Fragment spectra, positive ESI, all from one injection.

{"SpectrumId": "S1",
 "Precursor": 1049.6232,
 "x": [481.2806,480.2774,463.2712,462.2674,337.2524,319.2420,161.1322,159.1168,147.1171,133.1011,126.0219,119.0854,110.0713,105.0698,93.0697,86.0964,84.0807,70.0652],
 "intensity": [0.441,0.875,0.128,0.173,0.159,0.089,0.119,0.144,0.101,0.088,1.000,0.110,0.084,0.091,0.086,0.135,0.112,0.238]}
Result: Small ions: 161.1322 C12H17+, 159.1168 C12H15+, 147.1171 C11H15+, 133.1011 C10H13+, 119.0854 C9H11+, 110.0713 C5H8N3+, 105.0698 C8H9+, 93.0697 C7H9+, 86.0964 C5H12N+, 84.0807 C5H10N+, 70.0652 C4H8N+. Possible markers: 70.0652 (proline immonium). Formula: undetermined. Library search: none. Eluted at 5.0 min.

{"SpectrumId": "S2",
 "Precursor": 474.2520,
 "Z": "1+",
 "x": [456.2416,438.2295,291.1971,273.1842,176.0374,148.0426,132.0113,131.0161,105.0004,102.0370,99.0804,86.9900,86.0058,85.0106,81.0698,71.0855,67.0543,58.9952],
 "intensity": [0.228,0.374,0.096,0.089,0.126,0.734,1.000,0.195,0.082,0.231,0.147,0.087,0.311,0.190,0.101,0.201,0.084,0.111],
 "ion": ["C23H38NO6S+ loss of H2O","C23H36NO5S+ loss of 2 H2O","","C18H25O2+","C6H10NO3S+","C5H10NO2S+","C4H6NO2S+","C5H7O2S+","C3H5O2S+","C4H8NS+","C6H11O+","C3H3OS+","C3H4NS+","C4H5S+","C6H9+","C5H11+","C5H7+","C2H3S+"]}
Result: C23H40NO7S+; most likely C23H39NO7S as [M+H]+. No structure assigned. Likely class: Carboxylic acids and derivatives. Estimated probability 0.86. Eluted at 5.0 min.

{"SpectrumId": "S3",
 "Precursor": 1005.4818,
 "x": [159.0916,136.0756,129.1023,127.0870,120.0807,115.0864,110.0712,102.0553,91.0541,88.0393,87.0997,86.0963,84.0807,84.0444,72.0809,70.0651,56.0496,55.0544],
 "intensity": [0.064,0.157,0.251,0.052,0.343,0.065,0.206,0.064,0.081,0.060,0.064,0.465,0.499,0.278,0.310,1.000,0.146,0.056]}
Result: Small ions: 159.0916 C10H11N2+, 136.0756 C8H10NO+, 129.1023 C6H13N2O+, 127.0870 C6H11N2O+, 120.0807 C8H10N+, 115.0864 C5H11N2O+, 110.0712 C5H8N3+, 102.0553 C4H8NO2+, 91.0541 C7H7+, 88.0393 C3H6NO2+, 86.0963 C5H12N+, 84.0807 C5H10N+, 84.0444 C4H6NO+, 72.0809 C4H10N+, 70.0651 C4H8N+, 56.0496 C3H6N+, 55.0544 C4H7+. Possible markers: 136.0756 (tyrosine immonium), 120.0807 (phenylalanine immonium), 110.0712 (histidine immonium). Formula: undetermined. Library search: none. Eluted at 5.0 min.

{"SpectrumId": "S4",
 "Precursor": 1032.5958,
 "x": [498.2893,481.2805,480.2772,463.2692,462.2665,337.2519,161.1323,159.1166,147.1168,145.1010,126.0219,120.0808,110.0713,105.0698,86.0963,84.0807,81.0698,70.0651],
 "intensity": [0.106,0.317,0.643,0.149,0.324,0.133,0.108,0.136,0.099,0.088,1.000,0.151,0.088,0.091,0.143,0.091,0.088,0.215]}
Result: Composition C52H91N2O14S2+; not identified further. The selected precursor is its M+1 isotope peak. Estimated probability 0.98. Eluted at 5.0 min.

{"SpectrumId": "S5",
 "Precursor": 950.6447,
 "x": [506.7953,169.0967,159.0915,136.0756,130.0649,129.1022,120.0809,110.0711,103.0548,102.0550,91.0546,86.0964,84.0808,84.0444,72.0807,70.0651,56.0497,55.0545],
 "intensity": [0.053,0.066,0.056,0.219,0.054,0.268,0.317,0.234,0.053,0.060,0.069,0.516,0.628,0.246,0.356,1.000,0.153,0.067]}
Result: Small ions: 159.0915 C10H11N2+, 136.0756 C8H10NO+, 130.0649 C9H8N+, 129.1022 C6H13N2O+, 120.0809 C8H10N+, 110.0711 C5H8N3+, 103.0548 C8H7+, 102.0550 C4H8NO2+, 91.0546 C7H7+, 86.0964 C5H12N+, 84.0808 C5H10N+, 84.0444 C4H6NO+, 72.0807 C4H10N+, 70.0651 C4H8N+, 56.0497 C3H6N+, 55.0545 C4H7+. Possible markers: 136.0756 (tyrosine immonium), 120.0809 (phenylalanine immonium), 110.0711 (histidine immonium). Formula: undetermined. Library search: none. Eluted at 5.0 min.

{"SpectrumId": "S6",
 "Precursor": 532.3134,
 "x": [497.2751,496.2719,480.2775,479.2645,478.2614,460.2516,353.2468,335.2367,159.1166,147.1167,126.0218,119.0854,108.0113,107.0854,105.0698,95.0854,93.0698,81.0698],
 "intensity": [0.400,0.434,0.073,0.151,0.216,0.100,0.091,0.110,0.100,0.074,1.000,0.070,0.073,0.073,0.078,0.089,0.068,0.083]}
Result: C26H47N2O7S+; most likely C26H43NO7S as [M+NH4]+. No structure assigned. Likely class: Steroids and steroid derivatives. The selected precursor is its M+1 isotope peak. Estimated probability 0.87. Eluted at 5.1 min.

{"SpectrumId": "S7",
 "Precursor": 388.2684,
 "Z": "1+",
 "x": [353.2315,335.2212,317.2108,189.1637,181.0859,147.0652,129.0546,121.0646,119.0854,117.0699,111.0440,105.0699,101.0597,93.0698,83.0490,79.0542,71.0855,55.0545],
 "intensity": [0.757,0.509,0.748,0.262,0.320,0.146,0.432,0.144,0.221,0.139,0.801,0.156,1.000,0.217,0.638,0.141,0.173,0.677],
 "ion": ["C20H33O5+ loss of H2O + NH3","C20H31O4+ loss of 2 H2O + NH3","C20H29O3+ loss of H9NO3","C14H21+","C10H13O3+","C6H11O4+","C6H9O3+","C8H9O+","C9H11+","C9H9+","C6H7O2+","C8H9+","C5H9O2+","C7H9+","C5H7O+","C6H7+","C5H11+","C4H7+"]}
Result: Tentatively 6-keto-PGF1a, CCCCCC(O)C=CC1C(O)CC(O)C1CC(=O)CCCCC(=O)O (C20H34O6, [M+NH4]+). Likely class: Fatty Acyls. Estimated probability 0.61. Eluted at 5.1 min.
Candidates for C20H34O6 [M+NH4]+, with the chance of each: 6-keto-PGF1a, CCCCCC(O)C=CC1C(O)CC(O)C1CC(=O)CCCCC(=O)O (61%); CCCCCC(O)C=CC1C(O)CC2OC(C(O)CCCC(=O)O)CC21 (5%); CCCCCC=CCC(O)C=CC(O)C1CC(O)C(CCCC(=O)O)O1 (4%); other (30%)

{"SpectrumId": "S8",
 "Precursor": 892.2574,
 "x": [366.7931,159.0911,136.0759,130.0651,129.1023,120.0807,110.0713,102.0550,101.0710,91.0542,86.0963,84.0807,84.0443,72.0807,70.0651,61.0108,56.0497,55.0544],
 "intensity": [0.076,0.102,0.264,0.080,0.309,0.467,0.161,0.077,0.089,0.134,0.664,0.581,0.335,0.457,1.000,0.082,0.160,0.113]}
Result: Small ions: 159.0911 C10H11N2+, 136.0759 C8H10NO+, 130.0651 C9H8N+, 129.1023 C6H13N2O+, 120.0807 C8H10N+, 110.0713 C5H8N3+, 102.0550 C4H8NO2+, 101.0710 C4H9N2O+, 91.0542 C7H7+, 86.0963 C5H12N+, 84.0807 C5H10N+, 84.0443 C4H6NO+, 72.0807 C4H10N+, 70.0651 C4H8N+, 56.0497 C3H6N+, 55.0544 C4H7+. Possible markers: 136.0759 (tyrosine immonium), 120.0807 (phenylalanine immonium), 110.0713 (histidine immonium). Formula: undetermined. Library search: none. Eluted at 5.1 min.

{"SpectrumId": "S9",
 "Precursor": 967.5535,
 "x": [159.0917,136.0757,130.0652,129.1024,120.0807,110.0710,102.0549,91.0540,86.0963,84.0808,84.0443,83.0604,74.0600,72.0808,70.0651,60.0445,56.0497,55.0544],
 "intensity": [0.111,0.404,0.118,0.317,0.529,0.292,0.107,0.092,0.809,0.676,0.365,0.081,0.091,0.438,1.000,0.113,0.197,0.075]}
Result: Small ions: 159.0917 C10H11N2+, 136.0757 C8H10NO+, 130.0652 C9H8N+, 129.1024 C6H13N2O+, 120.0807 C8H10N+, 110.0710 C5H8N3+, 102.0549 C4H8NO2+, 91.0540 C7H7+, 86.0963 C5H12N+, 84.0808 C5H10N+, 84.0443 C4H6NO+, 83.0604 C4H7N2+, 74.0600 C3H8NO+, 72.0808 C4H10N+, 70.0651 C4H8N+, 60.0445 C2H6NO+, 56.0497 C3H6N+, 55.0544 C4H7+. Possible markers: 136.0757 (tyrosine immonium), 120.0807 (phenylalanine immonium), 110.0710 (histidine immonium). Formula: undetermined. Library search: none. Eluted at 5.1 min.

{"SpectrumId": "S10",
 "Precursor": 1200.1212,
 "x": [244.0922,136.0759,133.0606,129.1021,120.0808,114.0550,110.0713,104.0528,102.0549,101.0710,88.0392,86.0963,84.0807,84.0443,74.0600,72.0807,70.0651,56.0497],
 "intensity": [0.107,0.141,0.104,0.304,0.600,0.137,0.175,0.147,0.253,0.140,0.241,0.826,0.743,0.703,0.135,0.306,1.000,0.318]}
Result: Small ions: 136.0759 C8H10NO+, 129.1021 C6H13N2O+, 120.0808 C8H10N+, 114.0550 C5H8NO2+, 110.0713 C5H8N3+, 102.0549 C4H8NO2+, 101.0710 C4H9N2O+, 88.0392 C3H6NO2+, 86.0963 C5H12N+, 84.0807 C5H10N+, 84.0443 C4H6NO+, 74.0600 C3H8NO+, 72.0807 C4H10N+, 70.0651 C4H8N+, 56.0497 C3H6N+. Possible markers: 120.0808 (phenylalanine immonium), 110.0713 (histidine immonium), 86.0963 (leucine or isoleucine immonium). Formula: undetermined. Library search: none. Eluted at 5.2 min.

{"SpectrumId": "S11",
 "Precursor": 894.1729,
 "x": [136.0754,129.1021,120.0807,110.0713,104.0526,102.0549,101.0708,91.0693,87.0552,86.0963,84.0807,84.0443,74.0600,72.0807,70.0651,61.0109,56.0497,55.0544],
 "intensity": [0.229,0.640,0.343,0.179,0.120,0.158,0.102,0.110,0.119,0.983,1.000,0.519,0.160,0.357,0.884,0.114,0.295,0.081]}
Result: Small ions: 136.0754 C8H10NO+, 129.1021 C6H13N2O+, 120.0807 C8H10N+, 110.0713 C5H8N3+, 102.0549 C4H8NO2+, 101.0708 C4H9N2O+, 87.0552 C3H7N2O+, 86.0963 C5H12N+, 84.0807 C5H10N+, 84.0443 C4H6NO+, 74.0600 C3H8NO+, 72.0807 C4H10N+, 70.0651 C4H8N+, 56.0497 C3H6N+, 55.0544 C4H7+. Possible markers: 136.0754 (tyrosine immonium), 120.0807 (phenylalanine immonium), 110.0713 (histidine immonium). Formula: undetermined. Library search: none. Eluted at 5.0 min.

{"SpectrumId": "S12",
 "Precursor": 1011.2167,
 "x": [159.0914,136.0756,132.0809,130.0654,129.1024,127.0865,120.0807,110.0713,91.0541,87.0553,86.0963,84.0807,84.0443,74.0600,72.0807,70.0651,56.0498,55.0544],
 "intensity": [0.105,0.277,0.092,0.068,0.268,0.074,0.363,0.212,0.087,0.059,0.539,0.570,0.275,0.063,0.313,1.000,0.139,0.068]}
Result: Small ions: 159.0914 C10H11N2+, 136.0756 C8H10NO+, 132.0809 C9H10N+, 130.0654 C9H8N+, 129.1024 C6H13N2O+, 127.0865 C6H11N2O+, 120.0807 C8H10N+, 110.0713 C5H8N3+, 91.0541 C7H7+, 87.0553 C3H7N2O+, 86.0963 C5H12N+, 84.0807 C5H10N+, 84.0443 C4H6NO+, 74.0600 C3H8NO+, 72.0807 C4H10N+, 70.0651 C4H8N+, 56.0498 C3H6N+, 55.0544 C4H7+. Possible markers: 136.0756 (tyrosine immonium), 120.0807 (phenylalanine immonium), 110.0713 (histidine immonium). Formula: undetermined. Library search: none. Eluted at 5.1 min.

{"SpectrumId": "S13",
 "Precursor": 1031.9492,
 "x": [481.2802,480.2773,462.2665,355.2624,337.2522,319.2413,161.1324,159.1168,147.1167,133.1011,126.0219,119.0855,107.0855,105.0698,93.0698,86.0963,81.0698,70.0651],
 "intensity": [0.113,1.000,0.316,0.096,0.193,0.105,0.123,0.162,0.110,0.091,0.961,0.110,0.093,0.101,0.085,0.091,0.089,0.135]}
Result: Small ions: 161.1324 C12H17+, 159.1168 C12H15+, 147.1167 C11H15+, 133.1011 C10H13+, 119.0855 C9H11+, 107.0855 C8H11+, 105.0698 C8H9+, 93.0698 C7H9+, 86.0963 C5H12N+, 81.0698 C6H9+, 70.0651 C4H8N+. Formula: undetermined. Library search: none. Eluted at 5.0 min.

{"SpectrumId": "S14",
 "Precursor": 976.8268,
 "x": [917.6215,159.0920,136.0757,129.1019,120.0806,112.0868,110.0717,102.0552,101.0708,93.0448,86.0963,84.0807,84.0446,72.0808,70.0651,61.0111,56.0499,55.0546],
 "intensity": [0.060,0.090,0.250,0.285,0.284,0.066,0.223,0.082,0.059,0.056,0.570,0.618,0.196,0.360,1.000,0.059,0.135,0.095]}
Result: Small ions: 159.0920 C10H11N2+, 136.0757 C8H10NO+, 129.1019 C6H13N2O+, 120.0806 C8H10N+, 112.0868 C5H10N3+, 102.0552 C4H8NO2+, 101.0708 C4H9N2O+, 93.0448 C5H5N2+, 86.0963 C5H12N+, 84.0807 C5H10N+, 84.0446 C4H6NO+, 72.0808 C4H10N+, 70.0651 C4H8N+, 56.0499 C3H6N+, 55.0546 C4H7+. Possible markers: 136.0757 (tyrosine immonium), 120.0806 (phenylalanine immonium), 86.0963 (leucine or isoleucine immonium). Formula: undetermined. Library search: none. Eluted at 5.0 min.

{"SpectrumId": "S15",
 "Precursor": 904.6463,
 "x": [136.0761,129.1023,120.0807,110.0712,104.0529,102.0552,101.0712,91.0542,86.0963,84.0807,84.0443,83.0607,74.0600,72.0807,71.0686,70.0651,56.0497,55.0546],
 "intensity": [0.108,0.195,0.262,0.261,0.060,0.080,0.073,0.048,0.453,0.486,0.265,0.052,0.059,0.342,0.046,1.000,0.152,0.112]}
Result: Small ions: 136.0761 C8H10NO+, 129.1023 C6H13N2O+, 120.0807 C8H10N+, 110.0712 C5H8N3+, 102.0552 C4H8NO2+, 101.0712 C4H9N2O+, 86.0963 C5H12N+, 84.0807 C5H10N+, 84.0443 C4H6NO+, 83.0607 C4H7N2+, 74.0600 C3H8NO+, 72.0807 C4H10N+, 70.0651 C4H8N+, 56.0497 C3H6N+, 55.0546 C4H7+. Possible markers: 120.0807 (phenylalanine immonium), 110.0712 (histidine immonium), 86.0963 (leucine or isoleucine immonium). Formula: undetermined. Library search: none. Eluted at 5.2 min.

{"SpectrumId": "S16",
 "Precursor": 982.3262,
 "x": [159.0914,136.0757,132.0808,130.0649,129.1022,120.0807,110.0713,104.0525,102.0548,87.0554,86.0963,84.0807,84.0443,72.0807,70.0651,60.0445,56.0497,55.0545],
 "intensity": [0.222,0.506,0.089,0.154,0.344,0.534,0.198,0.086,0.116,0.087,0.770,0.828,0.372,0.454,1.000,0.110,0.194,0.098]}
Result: Small ions: 159.0914 C10H11N2+, 136.0757 C8H10NO+, 132.0808 C9H10N+, 130.0649 C9H8N+, 129.1022 C6H13N2O+, 120.0807 C8H10N+, 110.0713 C5H8N3+, 102.0548 C4H8NO2+, 87.0554 C3H7N2O+, 86.0963 C5H12N+, 84.0807 C5H10N+, 84.0443 C4H6NO+, 72.0807 C4H10N+, 70.0651 C4H8N+, 60.0445 C2H6NO+, 56.0497 C3H6N+, 55.0545 C4H7+. Possible markers: 159.0914 (tryptophan immonium), 136.0757 (tyrosine immonium), 130.0649 (indole methylene). Formula: undetermined. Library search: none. Eluted at 5.0 min.

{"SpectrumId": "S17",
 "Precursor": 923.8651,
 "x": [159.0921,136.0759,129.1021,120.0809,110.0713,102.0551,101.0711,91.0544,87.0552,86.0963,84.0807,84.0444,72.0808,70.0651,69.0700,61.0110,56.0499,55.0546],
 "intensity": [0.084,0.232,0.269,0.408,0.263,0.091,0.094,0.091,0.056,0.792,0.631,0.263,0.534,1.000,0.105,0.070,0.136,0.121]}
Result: Small ions: 159.0921 C10H11N2+, 136.0759 C8H10NO+, 129.1021 C6H13N2O+, 120.0809 C8H10N+, 110.0713 C5H8N3+, 102.0551 C4H8NO2+, 101.0711 C4H9N2O+, 91.0544 C7H7+, 87.0552 C3H7N2O+, 86.0963 C5H12N+, 84.0807 C5H10N+, 84.0444 C4H6NO+, 72.0808 C4H10N+, 70.0651 C4H8N+, 69.0700 C5H9+, 56.0499 C3H6N+, 55.0546 C4H7+. Possible markers: 136.0759 (tyrosine immonium), 120.0809 (phenylalanine immonium), 110.0713 (histidine immonium). Formula: undetermined. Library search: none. Eluted at 5.0 min.

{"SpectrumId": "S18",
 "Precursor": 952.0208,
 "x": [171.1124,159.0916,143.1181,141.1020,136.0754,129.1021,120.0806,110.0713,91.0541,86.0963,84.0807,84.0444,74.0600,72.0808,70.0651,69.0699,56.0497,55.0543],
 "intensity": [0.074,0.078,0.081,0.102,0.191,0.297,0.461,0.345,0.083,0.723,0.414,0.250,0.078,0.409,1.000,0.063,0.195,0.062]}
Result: Small ions: 159.0916 C10H11N2+, 143.1181 C7H15N2O+, 141.1020 C7H13N2O+, 136.0754 C8H10NO+, 129.1021 C6H13N2O+, 120.0806 C8H10N+, 110.0713 C5H8N3+, 91.0541 C7H7+, 86.0963 C5H12N+, 84.0807 C5H10N+, 84.0444 C4H6NO+, 74.0600 C3H8NO+, 72.0808 C4H10N+, 70.0651 C4H8N+, 69.0699 C5H9+, 56.0497 C3H6N+, 55.0543 C4H7+. Possible markers: 136.0754 (tyrosine immonium), 120.0806 (phenylalanine immonium), 110.0713 (histidine immonium). Formula: undetermined. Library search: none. Eluted at 5.0 min.

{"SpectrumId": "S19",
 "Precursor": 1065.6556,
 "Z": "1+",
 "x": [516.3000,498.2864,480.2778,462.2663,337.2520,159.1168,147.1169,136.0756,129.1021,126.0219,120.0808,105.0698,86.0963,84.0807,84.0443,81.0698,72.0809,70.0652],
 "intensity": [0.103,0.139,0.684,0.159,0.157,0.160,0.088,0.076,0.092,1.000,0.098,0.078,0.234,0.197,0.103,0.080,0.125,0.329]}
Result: Small ions: 159.1168 C12H15+, 147.1169 C11H15+, 136.0756 C8H10NO+, 129.1021 C6H13N2O+, 120.0808 C8H10N+, 105.0698 C8H9+, 86.0963 C5H12N+, 84.0807 C5H10N+, 84.0443 C4H6NO+, 81.0698 C6H9+, 72.0809 C4H10N+, 70.0652 C4H8N+. Possible markers: 86.0963 (leucine or isoleucine immonium), 84.0807 (lysine or pipecolate immonium), 70.0652 (proline immonium). Formula: undetermined. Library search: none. Eluted at 5.1 min.

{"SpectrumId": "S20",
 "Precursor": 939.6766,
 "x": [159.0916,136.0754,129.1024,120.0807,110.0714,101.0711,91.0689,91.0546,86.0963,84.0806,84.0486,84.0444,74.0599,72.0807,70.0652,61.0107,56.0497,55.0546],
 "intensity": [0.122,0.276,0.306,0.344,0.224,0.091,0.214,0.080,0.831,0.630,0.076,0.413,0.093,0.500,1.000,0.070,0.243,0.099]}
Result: Small ions: 159.0916 C10H11N2+, 136.0754 C8H10NO+, 129.1024 C6H13N2O+, 120.0807 C8H10N+, 110.0714 C5H8N3+, 101.0711 C4H9N2O+, 91.0546 C7H7+, 86.0963 C5H12N+, 84.0806 C5H10N+, 84.0444 C4H6NO+, 74.0599 C3H8NO+, 72.0807 C4H10N+, 70.0652 C4H8N+, 56.0497 C3H6N+, 55.0546 C4H7+. Possible markers: 136.0754 (tyrosine immonium), 120.0807 (phenylalanine immonium), 110.0714 (histidine immonium). Formula: undetermined. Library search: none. Eluted at 5.1 min.

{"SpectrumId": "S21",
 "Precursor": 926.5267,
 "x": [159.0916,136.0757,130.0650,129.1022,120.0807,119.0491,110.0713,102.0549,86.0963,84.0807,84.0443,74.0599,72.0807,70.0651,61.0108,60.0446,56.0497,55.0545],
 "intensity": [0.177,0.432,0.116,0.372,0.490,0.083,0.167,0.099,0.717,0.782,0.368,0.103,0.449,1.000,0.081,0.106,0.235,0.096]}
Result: Small ions: 159.0916 C10H11N2+, 136.0757 C8H10NO+, 130.0650 C9H8N+, 129.1022 C6H13N2O+, 120.0807 C8H10N+, 110.0713 C5H8N3+, 102.0549 C4H8NO2+, 86.0963 C5H12N+, 84.0807 C5H10N+, 84.0443 C4H6NO+, 74.0599 C3H8NO+, 72.0807 C4H10N+, 70.0651 C4H8N+, 60.0446 C2H6NO+, 56.0497 C3H6N+, 55.0545 C4H7+. Possible markers: 159.0916 (tryptophan immonium), 136.0757 (tyrosine immonium), 120.0807 (phenylalanine immonium). Formula: undetermined. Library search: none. Eluted at 5.0 min.

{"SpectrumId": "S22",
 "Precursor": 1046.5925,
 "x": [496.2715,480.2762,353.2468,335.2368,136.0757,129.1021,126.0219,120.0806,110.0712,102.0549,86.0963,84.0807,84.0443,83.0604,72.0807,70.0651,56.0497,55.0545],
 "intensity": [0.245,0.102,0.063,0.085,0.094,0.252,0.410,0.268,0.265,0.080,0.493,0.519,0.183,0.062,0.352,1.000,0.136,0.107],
 "ion": ["","","C24H33O2+","C24H31O+","C8H10NO+","C6H13N2O+","","C8H10N+","C5H8N3+","C4H8NO2+","C5H12N+","C5H10N+","C4H6NO+","C4H7N2+","C4H10N+","C4H8N+","C3H6N+","C4H7+"]}
Result: Tentative composition C54H80N9O12+. Another ion of the same compound would help confirm this. Estimated probability 0.67. Eluted at 5.2 min.

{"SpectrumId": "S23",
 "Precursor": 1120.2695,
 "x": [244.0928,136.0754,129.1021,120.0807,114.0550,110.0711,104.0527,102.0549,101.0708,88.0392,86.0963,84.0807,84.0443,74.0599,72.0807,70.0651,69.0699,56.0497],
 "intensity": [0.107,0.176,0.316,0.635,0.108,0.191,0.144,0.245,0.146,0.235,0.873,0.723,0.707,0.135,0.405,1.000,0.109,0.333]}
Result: Small ions: 136.0754 C8H10NO+, 129.1021 C6H13N2O+, 120.0807 C8H10N+, 114.0550 C5H8NO2+, 110.0711 C5H8N3+, 102.0549 C4H8NO2+, 101.0708 C4H9N2O+, 88.0392 C3H6NO2+, 86.0963 C5H12N+, 84.0807 C5H10N+, 84.0443 C4H6NO+, 74.0599 C3H8NO+, 72.0807 C4H10N+, 70.0651 C4H8N+, 69.0699 C5H9+, 56.0497 C3H6N+. Possible markers: 136.0754 (tyrosine immonium), 120.0807 (phenylalanine immonium), 110.0711 (histidine immonium). Formula: undetermined. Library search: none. Eluted at 5.2 min.

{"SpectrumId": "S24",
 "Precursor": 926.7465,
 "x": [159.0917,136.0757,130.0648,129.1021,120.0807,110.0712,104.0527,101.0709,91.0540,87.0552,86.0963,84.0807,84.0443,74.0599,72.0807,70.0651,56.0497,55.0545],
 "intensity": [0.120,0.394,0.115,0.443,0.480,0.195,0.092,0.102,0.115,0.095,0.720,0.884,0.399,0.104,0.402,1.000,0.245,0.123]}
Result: Small ions: 159.0917 C10H11N2+, 136.0757 C8H10NO+, 130.0648 C9H8N+, 129.1021 C6H13N2O+, 120.0807 C8H10N+, 110.0712 C5H8N3+, 101.0709 C4H9N2O+, 91.0540 C7H7+, 87.0552 C3H7N2O+, 86.0963 C5H12N+, 84.0807 C5H10N+, 84.0443 C4H6NO+, 74.0599 C3H8NO+, 72.0807 C4H10N+, 70.0651 C4H8N+, 56.0497 C3H6N+, 55.0545 C4H7+. Possible markers: 136.0757 (tyrosine immonium), 120.0807 (phenylalanine immonium), 110.0712 (histidine immonium). Formula: undetermined. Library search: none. Eluted at 5.1 min.

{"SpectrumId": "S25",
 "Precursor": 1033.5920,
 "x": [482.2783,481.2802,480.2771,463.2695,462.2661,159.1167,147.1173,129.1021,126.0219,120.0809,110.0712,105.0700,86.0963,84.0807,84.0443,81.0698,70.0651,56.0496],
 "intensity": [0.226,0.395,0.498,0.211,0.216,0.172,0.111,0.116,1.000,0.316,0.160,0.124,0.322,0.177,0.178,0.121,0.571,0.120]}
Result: Tentative composition C52H91N2O14S2+. The selected precursor is its M+2 isotope peak. Estimated probability 0.87. Eluted at 5.0 min.

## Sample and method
Organism: Mus musculus
Mass spectrometer: Q Exactive
Extract: 70% methanol
Genotype: wild type
Material: ileum
Study: BAAT knockout mouse metabolome
Keywords: Mouse, bile acid, BAAT
